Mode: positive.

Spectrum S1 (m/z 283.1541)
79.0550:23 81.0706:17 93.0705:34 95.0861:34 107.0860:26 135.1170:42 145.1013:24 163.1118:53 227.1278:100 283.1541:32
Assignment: Likely formula C15H22O5 ([M+H]+, ion C15H23O5+). CE 27.5.
Peak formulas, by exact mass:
- 283.1541 precursor
- 227.1278 C12H19O4+ (C3H4O lost)
- 163.1118 C11H15O+ (C4H8O4 lost)
- 145.1013 C11H13+ (C4H10O5 lost)
- 135.1170 C10H15+ (C5H8O5 lost)
- 107.0860 C8H11+ (C7H12O5 lost)
- 95.0861 C7H11+ (C8H12O5 lost)
- 93.0705 C7H9+ (C8H14O5 lost)
- 81.0706 C6H9+
- 79.0550 C6H7+

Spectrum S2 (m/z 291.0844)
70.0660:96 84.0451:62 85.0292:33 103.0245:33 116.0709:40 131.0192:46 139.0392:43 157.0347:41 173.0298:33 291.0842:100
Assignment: By mass alone: 139.0392 C7H7O3+, 116.0709 C5H10NO2+, 85.0292 C4H5O2+, 84.0451 C4H6NO+. Commonly read as 84.0451 (glutamate or glutamine fragment), though other structures fit. CE 27.5.

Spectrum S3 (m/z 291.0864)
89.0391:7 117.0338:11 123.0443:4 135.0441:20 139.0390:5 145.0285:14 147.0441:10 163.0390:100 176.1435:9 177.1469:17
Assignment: Likely formula C15H14O6 ([M+H]+, ion C15H15O6+). CE 27.5.
Peak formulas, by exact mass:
- 163.0390 C9H7O3+ (C6H8O3 lost)
- 147.0441 C9H7O2+ (C6H8O4 lost)
- 145.0285 C9H5O2+ (C6H10O4 lost)
- 139.0390 C7H7O3+ (C8H8O3 lost)
- 135.0441 C8H7O2+ (C7H8O4 lost)
- 123.0443 C7H7O2+ (C8H8O4 lost)
- 117.0338 C8H5O+ (C7H10O5 lost)
- 89.0391 C7H5+

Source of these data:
Organism listed for the study: Pleuropterus multiflorus
MS platform: Q Exactive
Project: Reference metabolome of Pleuropterus multiflorus, several tissues, redundant spectra removed
